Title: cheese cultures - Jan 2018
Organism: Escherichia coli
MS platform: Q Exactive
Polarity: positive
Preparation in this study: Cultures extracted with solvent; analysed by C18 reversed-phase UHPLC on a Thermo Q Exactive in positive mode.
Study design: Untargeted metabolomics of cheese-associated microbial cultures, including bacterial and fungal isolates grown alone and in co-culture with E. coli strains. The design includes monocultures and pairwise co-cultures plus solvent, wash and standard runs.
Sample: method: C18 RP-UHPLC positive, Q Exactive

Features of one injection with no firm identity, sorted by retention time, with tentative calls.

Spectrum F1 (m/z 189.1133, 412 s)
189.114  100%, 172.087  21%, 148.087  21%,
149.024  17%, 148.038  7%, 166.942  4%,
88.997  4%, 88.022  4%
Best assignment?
Ion formula C10H13N4+; adduct and structure open. This scan alone may not settle the call. (p = 0.98).
Annotated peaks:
  148.087 C8H10N3+ loss of C2H3N
  172.087 C10H10N3+ loss of NH3
  189.114 C10H13N4+ precursor

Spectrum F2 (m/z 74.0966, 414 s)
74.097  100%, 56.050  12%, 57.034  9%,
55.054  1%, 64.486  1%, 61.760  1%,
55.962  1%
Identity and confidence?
Ion formula probably C4H12N+.

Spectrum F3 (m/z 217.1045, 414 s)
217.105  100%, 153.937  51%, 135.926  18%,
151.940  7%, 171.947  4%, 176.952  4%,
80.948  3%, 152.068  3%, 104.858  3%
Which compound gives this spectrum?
Reads as inorganic or metal-containing ion. (p = 0.80)

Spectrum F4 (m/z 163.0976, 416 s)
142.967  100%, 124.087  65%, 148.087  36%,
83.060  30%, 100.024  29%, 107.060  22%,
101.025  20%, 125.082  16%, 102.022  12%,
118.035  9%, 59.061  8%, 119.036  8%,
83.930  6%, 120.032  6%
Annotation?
Ion formula probably C8H11N4+. This spectrum alone may not be enough to confirm it.

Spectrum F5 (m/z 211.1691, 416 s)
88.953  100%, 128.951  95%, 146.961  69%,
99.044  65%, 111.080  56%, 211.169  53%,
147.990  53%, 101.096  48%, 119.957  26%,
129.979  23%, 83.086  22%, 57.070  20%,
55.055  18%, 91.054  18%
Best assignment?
Ion formula probably C13H23O2+. Some main peaks are unassigned, so the spectrum may be mixed.

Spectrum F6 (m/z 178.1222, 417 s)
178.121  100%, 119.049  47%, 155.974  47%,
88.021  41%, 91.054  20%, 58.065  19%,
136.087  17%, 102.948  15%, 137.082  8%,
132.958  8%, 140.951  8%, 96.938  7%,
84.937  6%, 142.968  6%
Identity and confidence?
Ion formula probably C11H16NO+. This spectrum alone may not be enough to confirm it.

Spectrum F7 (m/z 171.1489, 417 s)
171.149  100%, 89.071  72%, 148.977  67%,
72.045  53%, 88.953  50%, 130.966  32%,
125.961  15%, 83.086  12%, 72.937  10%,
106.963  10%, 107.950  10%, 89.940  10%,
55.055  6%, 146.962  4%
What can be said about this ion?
Ion formula C9H19N2O+; adduct and structure open.

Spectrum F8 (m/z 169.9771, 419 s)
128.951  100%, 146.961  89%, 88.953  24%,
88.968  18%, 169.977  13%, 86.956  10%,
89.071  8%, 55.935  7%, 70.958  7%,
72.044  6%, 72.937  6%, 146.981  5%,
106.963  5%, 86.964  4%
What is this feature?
Reads as inorganic or metal-containing ion. (p = 0.80)

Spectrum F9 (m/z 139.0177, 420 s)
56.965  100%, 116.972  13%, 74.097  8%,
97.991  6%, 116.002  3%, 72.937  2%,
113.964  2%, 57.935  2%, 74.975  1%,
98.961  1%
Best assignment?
Reads as inorganic or metal-containing ion. (p = 0.80)

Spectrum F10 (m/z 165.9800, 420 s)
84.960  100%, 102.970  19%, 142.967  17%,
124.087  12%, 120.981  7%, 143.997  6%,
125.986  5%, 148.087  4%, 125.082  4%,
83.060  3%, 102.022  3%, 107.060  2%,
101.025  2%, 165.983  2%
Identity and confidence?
Reads as inorganic or metal-containing ion. (p = 0.80)

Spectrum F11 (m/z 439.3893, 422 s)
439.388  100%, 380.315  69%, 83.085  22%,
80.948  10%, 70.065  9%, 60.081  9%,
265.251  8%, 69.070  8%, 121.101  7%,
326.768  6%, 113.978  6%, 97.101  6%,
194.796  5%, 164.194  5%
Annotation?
Precursor loses C3H9N to 380.315. Tentative formulas, best first: C26H51N2O3+, score 0.83. Top candidate: [M+H]+ of C26H50N2O3. If C26H51N2O3+: peaks explained: 380.315 C23H42NO3+, 121.101 C9H13+, 97.101 C7H13+, 83.085 C6H11+, 70.065 C4H8N+, 69.070 C5H9+, 60.081 C3H10N+.

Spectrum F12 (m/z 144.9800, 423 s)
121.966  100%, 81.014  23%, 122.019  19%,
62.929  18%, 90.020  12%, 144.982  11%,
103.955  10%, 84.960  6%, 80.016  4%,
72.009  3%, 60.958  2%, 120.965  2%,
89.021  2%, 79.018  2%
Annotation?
Reads as inorganic or metal-containing ion. This scan alone may not settle the call. (p = 0.78)

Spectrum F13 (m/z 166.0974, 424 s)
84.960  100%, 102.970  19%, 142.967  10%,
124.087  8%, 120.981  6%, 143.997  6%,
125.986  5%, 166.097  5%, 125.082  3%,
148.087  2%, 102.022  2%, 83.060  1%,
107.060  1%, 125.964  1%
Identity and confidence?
Ion formula probably C8H12N3O+. This ion alone may not settle the call. Some main peaks are unassigned, so the spectrum may be mixed.

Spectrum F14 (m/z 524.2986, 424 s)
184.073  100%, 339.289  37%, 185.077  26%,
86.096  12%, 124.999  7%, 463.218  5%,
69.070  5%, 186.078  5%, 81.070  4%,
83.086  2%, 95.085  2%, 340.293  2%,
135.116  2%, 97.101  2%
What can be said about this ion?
Tentatively the lipid PC 16:1;O (C24H46NO9P, [M+H]+). (p = 0.67).
Annotated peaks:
  69.070 C5H9+
  81.070 C6H9+
  86.096 C5H12N+
  124.999 C2H6O4P+
  184.073 C5H15NO4P+
  339.289 C21H39O3+

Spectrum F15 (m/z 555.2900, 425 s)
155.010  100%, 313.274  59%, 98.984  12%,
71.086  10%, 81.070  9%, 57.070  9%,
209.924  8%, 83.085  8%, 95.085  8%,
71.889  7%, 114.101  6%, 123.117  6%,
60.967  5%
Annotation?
Probably LPI 16:0, C25H49O12P, as [M+H-H2O]+. (p = 0.80).
Annotated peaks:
  57.070 C4H9+
  71.086 C5H11+
  81.070 C6H9+
  83.085 C6H11+
  95.085 C7H11+
  98.984 H4O4P+
  123.117 C9H15+
  155.010 C3H8O5P+
  313.274 C19H37O3+
